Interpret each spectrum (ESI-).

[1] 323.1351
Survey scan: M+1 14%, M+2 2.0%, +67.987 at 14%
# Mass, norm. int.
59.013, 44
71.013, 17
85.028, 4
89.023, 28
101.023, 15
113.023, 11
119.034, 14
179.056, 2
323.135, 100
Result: Candidate ion formulas, none certain: C14H19N4O5- (score 0.11, explains 94%). Retention time: 5.4 min. Energy setting: 40.

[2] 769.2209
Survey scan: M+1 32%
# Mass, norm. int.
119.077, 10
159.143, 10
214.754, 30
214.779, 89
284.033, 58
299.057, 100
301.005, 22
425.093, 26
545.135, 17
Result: Best ion formula, uncertain: C34H41O20-. Retention time: 5.5 min. Energy setting: 40.

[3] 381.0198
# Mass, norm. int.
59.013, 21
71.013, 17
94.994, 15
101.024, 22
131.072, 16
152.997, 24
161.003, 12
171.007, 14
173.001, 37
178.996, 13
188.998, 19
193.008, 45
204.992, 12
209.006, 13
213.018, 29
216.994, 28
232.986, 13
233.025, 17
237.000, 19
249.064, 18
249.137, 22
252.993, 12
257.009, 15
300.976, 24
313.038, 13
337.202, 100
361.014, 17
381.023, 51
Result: No confident match or formula. The spectrum may be mixed. Retention time: 5.5 min. Energy setting: 40.

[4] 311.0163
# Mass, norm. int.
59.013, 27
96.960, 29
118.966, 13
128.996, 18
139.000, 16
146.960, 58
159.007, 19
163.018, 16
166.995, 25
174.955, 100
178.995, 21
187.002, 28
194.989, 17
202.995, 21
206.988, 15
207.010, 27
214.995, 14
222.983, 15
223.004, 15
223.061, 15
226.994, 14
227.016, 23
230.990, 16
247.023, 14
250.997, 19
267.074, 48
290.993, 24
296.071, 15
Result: No confident match or formula. The spectrum may be mixed. Retention time: 5.5 min. Energy setting: 40.

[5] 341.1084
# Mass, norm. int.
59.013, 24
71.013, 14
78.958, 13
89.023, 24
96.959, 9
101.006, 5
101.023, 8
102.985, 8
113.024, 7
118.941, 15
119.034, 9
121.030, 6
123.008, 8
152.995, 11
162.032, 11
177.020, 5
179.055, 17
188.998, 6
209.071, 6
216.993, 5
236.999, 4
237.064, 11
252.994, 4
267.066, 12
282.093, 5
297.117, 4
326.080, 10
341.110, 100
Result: Losses from the precursor: C6H10O5 to 179.055. The spectrum may be mixed. Retention time: 5.5 min. Energy setting: 40.

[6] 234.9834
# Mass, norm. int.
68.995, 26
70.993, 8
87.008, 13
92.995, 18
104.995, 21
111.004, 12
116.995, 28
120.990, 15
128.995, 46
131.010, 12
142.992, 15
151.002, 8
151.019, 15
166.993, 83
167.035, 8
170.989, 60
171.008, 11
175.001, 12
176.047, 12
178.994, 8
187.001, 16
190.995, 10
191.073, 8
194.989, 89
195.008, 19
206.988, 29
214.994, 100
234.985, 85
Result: Unassigned. The spectrum may be mixed. Retention time: 5.6 min. Energy setting: 40.

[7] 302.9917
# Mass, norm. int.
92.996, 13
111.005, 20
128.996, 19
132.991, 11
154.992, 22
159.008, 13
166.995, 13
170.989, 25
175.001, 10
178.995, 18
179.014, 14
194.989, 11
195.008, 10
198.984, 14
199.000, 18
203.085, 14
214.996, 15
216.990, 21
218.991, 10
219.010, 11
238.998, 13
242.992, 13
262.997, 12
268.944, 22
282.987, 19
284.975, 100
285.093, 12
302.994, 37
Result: Unassigned. The spectrum may be mixed. Retention time: 5.6 min. Energy setting: 40.

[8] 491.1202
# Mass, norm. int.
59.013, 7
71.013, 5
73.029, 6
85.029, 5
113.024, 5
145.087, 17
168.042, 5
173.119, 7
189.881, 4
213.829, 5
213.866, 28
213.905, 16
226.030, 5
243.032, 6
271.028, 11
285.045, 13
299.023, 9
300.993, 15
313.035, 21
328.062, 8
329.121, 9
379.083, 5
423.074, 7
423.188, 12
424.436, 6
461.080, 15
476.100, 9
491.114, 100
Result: Likely formula C23H24O12 ([M-H]-, ion C23H23O12-). The spectrum may be mixed. Retention time: 5.6 min. Energy setting: 40.

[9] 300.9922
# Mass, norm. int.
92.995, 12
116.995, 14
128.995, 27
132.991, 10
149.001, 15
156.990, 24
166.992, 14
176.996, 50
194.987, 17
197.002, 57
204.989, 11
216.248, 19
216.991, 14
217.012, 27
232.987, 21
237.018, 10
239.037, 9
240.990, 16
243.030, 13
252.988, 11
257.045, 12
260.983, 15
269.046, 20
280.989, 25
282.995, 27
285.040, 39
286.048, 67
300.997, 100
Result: No annotation. The spectrum may be mixed. Retention time: 5.7 min. Energy setting: 40.

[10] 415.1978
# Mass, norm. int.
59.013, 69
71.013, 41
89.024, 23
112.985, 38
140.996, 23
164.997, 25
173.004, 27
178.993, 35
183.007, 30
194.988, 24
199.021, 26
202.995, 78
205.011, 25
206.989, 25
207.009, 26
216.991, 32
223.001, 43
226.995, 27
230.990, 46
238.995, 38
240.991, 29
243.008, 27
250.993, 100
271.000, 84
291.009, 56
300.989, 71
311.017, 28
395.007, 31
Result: Best ion formula, uncertain: C20H31O9-. Much of the strong signal is not assigned to this ion. The spectrum may be mixed. Retention time: 5.7 min. Energy setting: 40.

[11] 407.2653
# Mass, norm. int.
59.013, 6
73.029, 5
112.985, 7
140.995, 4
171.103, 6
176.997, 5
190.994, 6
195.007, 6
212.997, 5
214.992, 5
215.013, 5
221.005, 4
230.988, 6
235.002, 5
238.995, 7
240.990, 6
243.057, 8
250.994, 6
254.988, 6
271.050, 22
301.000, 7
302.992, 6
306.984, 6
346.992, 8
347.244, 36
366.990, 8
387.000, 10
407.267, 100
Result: No confident match or formula. The spectrum may be mixed. Retention time: 5.9 min. Energy setting: 40.

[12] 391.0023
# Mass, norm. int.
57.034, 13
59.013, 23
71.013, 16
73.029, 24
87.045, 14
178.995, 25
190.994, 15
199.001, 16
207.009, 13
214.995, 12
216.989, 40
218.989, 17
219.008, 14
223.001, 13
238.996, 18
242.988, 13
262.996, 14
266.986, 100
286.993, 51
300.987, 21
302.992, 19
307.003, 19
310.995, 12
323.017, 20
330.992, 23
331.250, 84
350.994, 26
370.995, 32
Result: Losses from the precursor: HF to 370.995. The spectrum may be mixed. Retention time: 5.9 min. Energy setting: 40.

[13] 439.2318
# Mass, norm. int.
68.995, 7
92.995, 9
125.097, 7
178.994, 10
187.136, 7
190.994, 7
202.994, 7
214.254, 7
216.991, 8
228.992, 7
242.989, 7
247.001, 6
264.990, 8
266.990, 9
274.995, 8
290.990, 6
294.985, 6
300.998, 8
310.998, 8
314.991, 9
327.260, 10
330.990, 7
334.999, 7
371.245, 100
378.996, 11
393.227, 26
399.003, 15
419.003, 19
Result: Not annotated. The spectrum may be mixed. Retention time: 6.1 min. Energy setting: 40.

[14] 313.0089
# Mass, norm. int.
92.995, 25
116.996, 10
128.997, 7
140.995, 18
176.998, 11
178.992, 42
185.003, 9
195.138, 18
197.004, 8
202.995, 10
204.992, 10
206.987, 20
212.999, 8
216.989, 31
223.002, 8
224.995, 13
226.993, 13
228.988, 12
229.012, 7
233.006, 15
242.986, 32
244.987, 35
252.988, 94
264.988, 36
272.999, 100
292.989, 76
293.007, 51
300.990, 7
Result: No confident match or formula. The spectrum may be mixed. Retention time: 6.3 min. Energy setting: 40.

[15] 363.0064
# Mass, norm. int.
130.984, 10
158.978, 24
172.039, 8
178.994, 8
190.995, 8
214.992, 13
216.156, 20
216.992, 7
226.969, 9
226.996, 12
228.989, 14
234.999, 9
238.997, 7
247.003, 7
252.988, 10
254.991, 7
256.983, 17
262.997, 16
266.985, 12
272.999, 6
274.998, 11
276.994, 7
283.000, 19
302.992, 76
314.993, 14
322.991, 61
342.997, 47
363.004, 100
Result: Losses from the precursor: HF to 342.997. The spectrum may be mixed. Retention time: 6.3 min. Energy setting: 40.

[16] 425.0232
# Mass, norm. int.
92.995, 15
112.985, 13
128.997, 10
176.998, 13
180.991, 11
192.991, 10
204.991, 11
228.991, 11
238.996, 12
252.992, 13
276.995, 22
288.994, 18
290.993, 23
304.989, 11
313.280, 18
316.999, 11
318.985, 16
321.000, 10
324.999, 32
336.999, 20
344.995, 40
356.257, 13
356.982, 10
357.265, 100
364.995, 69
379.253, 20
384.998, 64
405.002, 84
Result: No confident match or formula. The spectrum may be mixed. Retention time: 6.5 min. Energy setting: 40.

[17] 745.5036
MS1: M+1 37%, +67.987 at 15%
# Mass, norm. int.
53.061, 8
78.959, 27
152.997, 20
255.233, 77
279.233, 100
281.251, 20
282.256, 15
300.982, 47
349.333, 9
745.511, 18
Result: Ion formula C40H74O10P-; adduct and structure open. A better scan would help confirm this. Retention time: 6.6 min. Energy setting: 40.

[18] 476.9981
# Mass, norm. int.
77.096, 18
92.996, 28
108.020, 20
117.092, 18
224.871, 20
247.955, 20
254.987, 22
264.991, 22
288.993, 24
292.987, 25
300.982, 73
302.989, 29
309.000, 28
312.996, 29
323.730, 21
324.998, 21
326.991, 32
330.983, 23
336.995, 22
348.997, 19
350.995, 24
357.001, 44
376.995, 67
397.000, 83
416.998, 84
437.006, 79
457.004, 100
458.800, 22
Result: Unknown. The spectrum may be mixed. Retention time: 6.7 min. Energy setting: 40.

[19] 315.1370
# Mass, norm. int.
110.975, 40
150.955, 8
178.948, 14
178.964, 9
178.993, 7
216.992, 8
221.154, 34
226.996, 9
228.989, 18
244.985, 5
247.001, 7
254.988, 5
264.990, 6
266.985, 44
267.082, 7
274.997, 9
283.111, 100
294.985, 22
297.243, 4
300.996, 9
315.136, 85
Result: Best ion formula, uncertain: C16H24ClO4-. Another ion of the same compound would help confirm this. The spectrum may be mixed. Retention time: 7.0 min. Energy setting: 40.

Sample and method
Organism or sample type: Triticum aestivum
MS platform: Thermo Q Exactive HF-X Orbitrap
Strain: Zhengmai 7698
Material: grain
Extract: 80% methanol
Method: negative polarity, C18
Sample: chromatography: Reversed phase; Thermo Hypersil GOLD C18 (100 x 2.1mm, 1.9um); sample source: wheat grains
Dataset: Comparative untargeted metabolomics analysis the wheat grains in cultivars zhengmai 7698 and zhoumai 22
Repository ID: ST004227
